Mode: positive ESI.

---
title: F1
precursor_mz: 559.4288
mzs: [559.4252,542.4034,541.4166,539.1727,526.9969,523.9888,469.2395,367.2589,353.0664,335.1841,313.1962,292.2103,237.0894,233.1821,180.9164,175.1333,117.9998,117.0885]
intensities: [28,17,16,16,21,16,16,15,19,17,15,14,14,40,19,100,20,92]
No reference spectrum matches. No confident formula. Neutral losses: NH3 to 542.4034, H2O to 541.4166. Elutes at 282 s.

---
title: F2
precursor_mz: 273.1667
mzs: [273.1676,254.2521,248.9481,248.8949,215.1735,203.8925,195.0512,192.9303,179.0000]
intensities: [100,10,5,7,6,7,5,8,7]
Best ion formula, uncertain: C12H26NaO5+. A better scan would help confirm this. Elutes at 174 s.

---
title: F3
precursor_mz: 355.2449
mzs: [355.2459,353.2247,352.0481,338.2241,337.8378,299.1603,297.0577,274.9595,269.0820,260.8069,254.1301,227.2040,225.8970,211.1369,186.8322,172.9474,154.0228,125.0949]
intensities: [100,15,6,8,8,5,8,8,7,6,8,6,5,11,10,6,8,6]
Best ion formula, uncertain: C18H36NaO5+. Another ion of the same compound would help confirm this. Elutes at 277 s.

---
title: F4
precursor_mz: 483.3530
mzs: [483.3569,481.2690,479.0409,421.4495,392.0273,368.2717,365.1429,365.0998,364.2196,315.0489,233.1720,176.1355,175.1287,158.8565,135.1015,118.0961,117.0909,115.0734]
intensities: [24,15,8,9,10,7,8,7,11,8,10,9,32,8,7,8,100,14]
annotation: ["C24H51O9+ precursor",null,null,null,null,null,null,null,null,null,null,null,null,null,"C6H15O3+",null,"C6H13O2+",null]
[M+H]+ of C24H50O9, probably PPG (8), CC(O)COC(C)COC(C)COC(C)COC(C)COC(C)COC(C)COC(C)CO. Class: Organooxygen compounds. (p = 0.85). Elutes at 262 s.
Ranked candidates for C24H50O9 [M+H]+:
  85% PPG (8), CC(O)COC(C)COC(C)COC(C)COC(C)COC(C)COC(C)COC(C)CO
  5% CC(O)COC(C)COC(C)COC(C)COCC(C)OCC(C)OCC(C)OCC(C)O
  10% other

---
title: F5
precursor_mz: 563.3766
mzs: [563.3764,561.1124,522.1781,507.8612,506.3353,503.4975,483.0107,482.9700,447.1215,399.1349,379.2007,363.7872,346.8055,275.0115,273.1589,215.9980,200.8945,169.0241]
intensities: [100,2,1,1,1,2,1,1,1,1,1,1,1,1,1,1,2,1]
The ion is C27H56NaO10+. Another ion of the same compound would help confirm this. Elutes at 282 s.

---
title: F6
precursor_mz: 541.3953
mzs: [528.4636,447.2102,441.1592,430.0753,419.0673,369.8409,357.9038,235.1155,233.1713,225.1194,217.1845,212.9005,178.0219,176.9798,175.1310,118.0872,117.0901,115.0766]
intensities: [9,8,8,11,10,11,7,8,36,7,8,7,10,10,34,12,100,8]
[M+H]+ of C27H56O10, probably PPG (9), CC(O)COC(C)COC(C)COC(C)COC(C)COC(C)COC(C)COC(C)COC(C)CO. Some main peaks are unassigned, so the spectrum may be mixed. Elutes at 281 s.

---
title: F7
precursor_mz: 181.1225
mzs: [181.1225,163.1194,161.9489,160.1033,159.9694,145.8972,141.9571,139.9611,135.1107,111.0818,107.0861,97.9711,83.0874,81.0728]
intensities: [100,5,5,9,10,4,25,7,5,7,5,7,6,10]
The ion is C11H17O2+. A better scan would help confirm this. Elutes at 248 s.

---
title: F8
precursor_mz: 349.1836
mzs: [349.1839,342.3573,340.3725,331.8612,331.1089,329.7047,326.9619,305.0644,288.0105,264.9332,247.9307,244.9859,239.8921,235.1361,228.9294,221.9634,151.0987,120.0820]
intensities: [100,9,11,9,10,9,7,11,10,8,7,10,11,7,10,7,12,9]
Best ion formula, uncertain: C18H23F2N4O+. Elutes at 138 s.

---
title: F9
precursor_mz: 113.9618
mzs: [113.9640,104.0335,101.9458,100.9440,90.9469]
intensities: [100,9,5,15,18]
Reads as inorganic or metal-containing ion. (p = 0.80). Elutes at 132 s.

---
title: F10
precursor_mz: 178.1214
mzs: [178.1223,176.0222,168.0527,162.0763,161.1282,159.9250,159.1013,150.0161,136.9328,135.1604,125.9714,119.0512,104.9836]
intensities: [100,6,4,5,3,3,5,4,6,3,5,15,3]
Best ion formula, uncertain: C11H16NO+. A better scan would help confirm this. Elutes at 258 s.

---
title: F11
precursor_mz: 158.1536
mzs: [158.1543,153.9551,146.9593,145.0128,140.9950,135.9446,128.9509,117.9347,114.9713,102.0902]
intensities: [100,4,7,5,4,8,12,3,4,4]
Best ion formula, uncertain: C9H20NO+. A better scan would help confirm this. Elutes at 261 s.

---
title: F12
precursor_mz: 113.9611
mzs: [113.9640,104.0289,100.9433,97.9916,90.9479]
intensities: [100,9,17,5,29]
Reads as inorganic or metal-containing ion. (p = 0.80). Elutes at 168 s.

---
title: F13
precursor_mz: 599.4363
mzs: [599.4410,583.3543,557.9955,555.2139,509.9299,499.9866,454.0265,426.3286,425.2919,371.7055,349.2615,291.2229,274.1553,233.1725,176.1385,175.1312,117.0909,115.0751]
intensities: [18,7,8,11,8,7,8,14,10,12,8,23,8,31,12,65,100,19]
Best ion formula, uncertain: C30H63O11+. A better scan would help confirm this. Elutes at 299 s.

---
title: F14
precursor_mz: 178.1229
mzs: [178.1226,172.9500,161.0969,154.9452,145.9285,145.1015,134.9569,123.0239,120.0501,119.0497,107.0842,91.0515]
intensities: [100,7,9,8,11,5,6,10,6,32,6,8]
The ion is C11H16NO+. Elutes at 184 s.

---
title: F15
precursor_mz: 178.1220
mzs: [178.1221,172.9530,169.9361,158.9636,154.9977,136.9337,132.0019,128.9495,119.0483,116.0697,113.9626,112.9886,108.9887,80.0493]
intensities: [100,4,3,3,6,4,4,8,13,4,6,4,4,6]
The ion is C11H16NO+. A better scan would help confirm this. Elutes at 145 s.

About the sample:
Source given for the study: Homo sapiens
Instrument: maXis
Study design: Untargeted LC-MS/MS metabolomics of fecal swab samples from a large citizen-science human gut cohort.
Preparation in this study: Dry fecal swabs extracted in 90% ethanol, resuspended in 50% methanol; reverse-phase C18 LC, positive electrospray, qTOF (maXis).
Data set: AmericanGut3K dataset
